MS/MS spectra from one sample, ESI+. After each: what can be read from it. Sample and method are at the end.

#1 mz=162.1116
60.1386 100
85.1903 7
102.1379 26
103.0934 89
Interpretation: Ion formula probably C7H16NO3+. A better scan would help confirm this. Much of the strong signal is not assigned to this ion. It comes off at 1.9 min.

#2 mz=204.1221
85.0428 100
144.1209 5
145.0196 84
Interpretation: Ion formula probably C9H18NO4+. A better scan would help confirm this. Much of the strong signal is not assigned to this ion. It comes off at 2.0 min.

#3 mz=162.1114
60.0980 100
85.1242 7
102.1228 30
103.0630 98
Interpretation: Ion formula probably C7H16NO3+. A better scan would help confirm this. Much of the strong signal is not assigned to this ion. It comes off at 2.0 min.

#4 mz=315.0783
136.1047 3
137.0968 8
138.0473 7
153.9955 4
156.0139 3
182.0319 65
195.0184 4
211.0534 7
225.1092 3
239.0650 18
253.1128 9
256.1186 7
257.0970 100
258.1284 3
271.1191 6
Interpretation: Ion formula probably C10H16N2NaO8+. A better scan would help confirm this. Much of the strong signal is not assigned to this ion. It comes off at 2.1 min.

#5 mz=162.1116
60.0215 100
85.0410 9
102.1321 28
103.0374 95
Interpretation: Ion formula probably C7H16NO3+. A better scan would help confirm this. Much of the strong signal is not assigned to this ion. It comes off at 2.2 min.

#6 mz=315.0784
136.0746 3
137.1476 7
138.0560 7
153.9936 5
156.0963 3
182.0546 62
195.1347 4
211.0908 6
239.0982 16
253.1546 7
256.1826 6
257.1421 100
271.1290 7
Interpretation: Ion formula probably C10H16N2NaO8+. A better scan would help confirm this. Much of the strong signal is not assigned to this ion. It comes off at 2.6 min.

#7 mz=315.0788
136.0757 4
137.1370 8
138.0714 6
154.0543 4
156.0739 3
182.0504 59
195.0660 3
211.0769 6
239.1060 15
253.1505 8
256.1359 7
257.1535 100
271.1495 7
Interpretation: Ion formula probably C10H16N2NaO8+. A better scan would help confirm this. Much of the strong signal is not assigned to this ion. It comes off at 3.5 min.

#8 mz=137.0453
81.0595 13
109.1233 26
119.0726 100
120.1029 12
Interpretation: Ion formula probably C4H9O5+. A better scan would help confirm this. Much of the strong signal is not assigned to this ion. It comes off at 3.6 min.

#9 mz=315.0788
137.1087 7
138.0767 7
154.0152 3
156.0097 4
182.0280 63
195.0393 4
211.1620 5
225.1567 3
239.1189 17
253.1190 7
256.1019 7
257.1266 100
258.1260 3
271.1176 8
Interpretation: Ion formula C10H16N2NaO8+; adduct and structure open. A better scan would help confirm this. Much of the strong signal is not assigned to this ion. It comes off at 3.9 min.

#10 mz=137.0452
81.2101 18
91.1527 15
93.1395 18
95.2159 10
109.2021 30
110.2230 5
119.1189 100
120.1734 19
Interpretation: Ion formula probably C4H9O5+. A better scan would help confirm this. Much of the strong signal is not assigned to this ion. It comes off at 3.9 min.

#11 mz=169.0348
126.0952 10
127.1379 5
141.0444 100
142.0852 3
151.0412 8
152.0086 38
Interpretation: [M+H]+ of C5H4N4O3, probably Uric acid, O=c1[nH]c(=O)c2[nH]c(O)nc2[nH]1. Much of the strong signal is not assigned to this ion. It comes off at 4.0 min.

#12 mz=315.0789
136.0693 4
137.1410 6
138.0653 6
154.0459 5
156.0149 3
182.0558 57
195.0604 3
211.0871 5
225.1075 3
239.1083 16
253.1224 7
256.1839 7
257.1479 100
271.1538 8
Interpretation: Ion formula probably C10H16N2NaO8+. A better scan would help confirm this. Much of the strong signal is not assigned to this ion. It comes off at 4.4 min.

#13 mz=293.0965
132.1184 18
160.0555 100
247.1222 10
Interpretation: Ion formula probably C10H17N2O8+. Another ion of the same compound would help confirm this. Much of the strong signal is not assigned to this ion. It comes off at 4.7 min.

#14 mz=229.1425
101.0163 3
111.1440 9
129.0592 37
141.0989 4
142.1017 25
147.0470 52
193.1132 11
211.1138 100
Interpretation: Ion formula probably C12H21O4+. A better scan would help confirm this. Much of the strong signal is not assigned to this ion. It comes off at 4.7 min.

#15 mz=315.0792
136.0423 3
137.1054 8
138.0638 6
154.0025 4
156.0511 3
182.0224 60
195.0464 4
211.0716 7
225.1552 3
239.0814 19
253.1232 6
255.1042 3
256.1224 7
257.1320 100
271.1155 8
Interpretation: Ion formula probably C10H16N2NaO8+. A better scan would help confirm this. Much of the strong signal is not assigned to this ion. It comes off at 4.8 min.

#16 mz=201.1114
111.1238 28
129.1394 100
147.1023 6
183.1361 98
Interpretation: Ion formula probably C10H17O4+. A better scan would help confirm this. Much of the strong signal is not assigned to this ion. It comes off at 5.1 min.

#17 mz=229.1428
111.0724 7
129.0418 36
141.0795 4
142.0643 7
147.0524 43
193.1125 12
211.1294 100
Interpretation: Ion formula C12H21O4+; adduct and structure open. A better scan would help confirm this. It comes off at 5.7 min.

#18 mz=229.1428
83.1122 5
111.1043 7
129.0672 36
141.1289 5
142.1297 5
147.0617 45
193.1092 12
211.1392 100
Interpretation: Ion formula probably C12H21O4+. A better scan would help confirm this. Much of the strong signal is not assigned to this ion. It comes off at 6.1 min.

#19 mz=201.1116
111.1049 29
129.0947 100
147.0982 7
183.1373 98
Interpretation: Ion formula probably C10H17O4+. A better scan would help confirm this. Much of the strong signal is not assigned to this ion. It comes off at 6.1 min.

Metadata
Acquired on: LTQ Orbitrap Velos (Thermo Scientific)
Preparation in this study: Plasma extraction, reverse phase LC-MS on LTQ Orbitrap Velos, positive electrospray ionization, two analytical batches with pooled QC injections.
Run type: pooled QC
Title: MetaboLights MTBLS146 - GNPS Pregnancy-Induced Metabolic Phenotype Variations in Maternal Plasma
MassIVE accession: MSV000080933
